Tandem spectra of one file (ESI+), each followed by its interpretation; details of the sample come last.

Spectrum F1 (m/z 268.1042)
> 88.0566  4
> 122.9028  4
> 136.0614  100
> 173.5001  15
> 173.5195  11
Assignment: Ion formula C10H14N5O4+; adduct and structure open. tR 2.0 min.
Candidates for C10H13N5O4 [M+H]+, with the chance of each: 2-(hydroxymethyl)-5-(2-imino-1H-purin-9-yl)oxolane-3,4-diol, N=c1nc2c(c[nH]1)ncn2C1OC(CO)C(O)C1O (12%); Adenosine, Nc1ncnc2c1ncn2C1OC(CO)C(O)C1O (8%); 2-(6-aminopurin-9-yl)oxane-3,4,5-triol, Nc1ncnc2c1ncn2C1OCC(O)C(O)C1O (4%); not listed (76%)
Annotated peaks: 136.0614 C5H6N5+ loss of C5H8O4

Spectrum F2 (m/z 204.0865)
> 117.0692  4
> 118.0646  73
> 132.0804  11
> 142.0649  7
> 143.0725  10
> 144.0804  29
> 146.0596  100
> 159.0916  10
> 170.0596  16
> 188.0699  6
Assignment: Ion formula probably C8H14NO5+. The call may need more than this one scan. Some main peaks are unassigned, so the spectrum may be mixed. tR 2.0 min.

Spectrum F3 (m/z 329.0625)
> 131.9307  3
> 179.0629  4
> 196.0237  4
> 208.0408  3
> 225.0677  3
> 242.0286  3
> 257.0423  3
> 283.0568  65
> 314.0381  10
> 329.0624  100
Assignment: Precursor loses CH2O2 to 283.0568. Tentative formulas, best first: C13H17N2O4S2+, score 0.73. The first would be C13H16N2O4S2 as [M+H]+. Under C13H17N2O4S2+: fragments: 283.0568 C12H15N2O2S2+, 225.0677 C10H13N2O2S+, 196.0237 C9H10NS2+, 179.0629 C9H11N2S+. tR 2.0 min.

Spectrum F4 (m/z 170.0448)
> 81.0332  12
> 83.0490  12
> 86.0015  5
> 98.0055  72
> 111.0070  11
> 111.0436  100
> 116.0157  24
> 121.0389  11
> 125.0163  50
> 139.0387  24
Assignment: Ion formula C7H8NO4+; adduct and structure open. tR 2.1 min.

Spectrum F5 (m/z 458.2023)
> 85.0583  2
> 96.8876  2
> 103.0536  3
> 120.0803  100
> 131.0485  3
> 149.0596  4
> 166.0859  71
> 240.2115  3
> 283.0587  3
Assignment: Ion formula probably C21H32NO10+. tR 2.1 min.
Annotated peaks: 120.0803 C8H10N+; 149.0596 C9H9O2+; 166.0859 C9H12NO2+

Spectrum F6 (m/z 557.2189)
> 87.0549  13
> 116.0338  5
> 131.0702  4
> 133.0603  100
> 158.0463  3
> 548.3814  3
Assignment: Tentative formulas, best first: C21H37N2O15+, score 0.80. The first would be C21H36N2O15 as [M+H]+. Under C21H37N2O15+: peaks explained: 133.0603 C4H9N2O3+, 116.0338 C4H6NO3+, 87.0549 C3H7N2O+. tR 2.2 min.

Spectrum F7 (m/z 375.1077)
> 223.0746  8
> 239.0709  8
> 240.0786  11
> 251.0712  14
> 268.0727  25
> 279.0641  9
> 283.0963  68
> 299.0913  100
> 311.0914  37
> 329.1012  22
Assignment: C19H19O8+; most likely C19H18O8 as [M+H]+. No structure assigned. tR 2.2 min.
Candidates for C19H18O8 [M+H]+, with the chance of each: COc1cc(C2Oc3c(OC)cc(C(=O)C(=O)O)cc3C2CO)ccc1O (in silico) (16%); not listed (84%)
Annotated peaks: 223.0746 C15H11O2+ loss of C4H8O6; 268.0727 C16H12O4+•; 279.0641 C17H11O4+ loss of C2H8O4; 283.0963 C17H15O4+ loss of C2H4O4; 299.0913 C17H15O5+ loss of C2H4O3; 311.0914 C18H15O5+ loss of CH2O2 + H2O; 329.1012 C18H17O6+ loss of CH2O2

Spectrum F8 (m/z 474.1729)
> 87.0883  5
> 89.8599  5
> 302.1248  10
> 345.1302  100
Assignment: Ion formula probably C20H24N7O7+. tR 2.3 min.
Candidates for C20H23N7O7 [M+H]+, with the chance of each: Folinic acid, Nc1nc(=O)c2c([nH]1)NCC(CNc1ccc(C(=O)NC(CCC(=O)O)C(=O)O)cc1)N2C=O (27%); not listed (73%)
Annotated peaks: 302.1248 C14H16N5O3+ loss of C6H8N2O4; 345.1302 C15H17N6O4+ loss of C5H7NO3

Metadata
Sample origin: Sorghum bicolor
Mass spectrometer: Orbitrap Fusion
Run details: method: HSS T3 reversed-phase LC, positive ESI, Orbitrap Fusion; strain: accession PI56; material: root
Title: Sorghum Root Metabolomics
Repository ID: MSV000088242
